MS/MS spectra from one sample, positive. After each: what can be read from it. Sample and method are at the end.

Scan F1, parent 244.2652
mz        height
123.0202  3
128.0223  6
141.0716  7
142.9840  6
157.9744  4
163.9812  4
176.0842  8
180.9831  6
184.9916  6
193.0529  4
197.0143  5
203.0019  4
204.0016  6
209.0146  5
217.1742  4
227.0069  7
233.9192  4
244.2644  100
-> Ion formula probably C15H34NO+. This scan alone may not settle the call. RT 196 s.

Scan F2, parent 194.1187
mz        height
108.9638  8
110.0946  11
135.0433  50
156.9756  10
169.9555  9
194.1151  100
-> Candidate ion formulas, none certain: C11H16NO2+ 0.14. RT 565 s.

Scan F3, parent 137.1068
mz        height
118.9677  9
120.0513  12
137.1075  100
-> Ion formula probably C8H13N2+. This scan alone may not settle the call. RT 715 s.

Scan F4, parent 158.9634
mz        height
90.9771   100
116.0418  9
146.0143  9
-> Reads as salt cluster ion (C2H2O4Na3+). This scan alone may not settle the call. RT 716 s.

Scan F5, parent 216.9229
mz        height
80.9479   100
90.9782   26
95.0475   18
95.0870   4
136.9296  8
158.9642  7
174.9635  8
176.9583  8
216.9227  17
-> Reads as salt cluster ion (C2H2O4ClNa4+). RT 754 s.

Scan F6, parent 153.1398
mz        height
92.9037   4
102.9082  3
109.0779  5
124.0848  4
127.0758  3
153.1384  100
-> Ion formula probably C9H17N2+. This scan alone may not settle the call. RT 790 s.

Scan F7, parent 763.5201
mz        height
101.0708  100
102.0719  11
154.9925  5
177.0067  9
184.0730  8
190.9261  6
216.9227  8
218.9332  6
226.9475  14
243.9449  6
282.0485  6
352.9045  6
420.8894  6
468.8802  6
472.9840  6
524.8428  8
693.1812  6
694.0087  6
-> Ion formula probably C42H77NaO8P+. This ion alone may not settle the call. Some main peaks are unassigned, so the spectrum may be mixed. RT 798 s.

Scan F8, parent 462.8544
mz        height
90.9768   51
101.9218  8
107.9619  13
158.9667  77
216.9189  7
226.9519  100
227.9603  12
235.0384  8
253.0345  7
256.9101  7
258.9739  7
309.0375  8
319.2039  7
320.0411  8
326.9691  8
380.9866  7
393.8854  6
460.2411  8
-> Reads as inorganic or metal-containing ion. This scan alone may not settle the call. RT 824 s.

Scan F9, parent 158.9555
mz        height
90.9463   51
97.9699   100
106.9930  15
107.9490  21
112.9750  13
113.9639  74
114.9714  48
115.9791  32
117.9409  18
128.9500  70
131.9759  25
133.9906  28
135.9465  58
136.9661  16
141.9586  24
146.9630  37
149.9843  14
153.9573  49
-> Reads as inorganic or metal-containing ion. RT 899 s.

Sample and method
Species: Mus musculus
MS platform: maXis
Project: CalTech murine model autism study
Tags: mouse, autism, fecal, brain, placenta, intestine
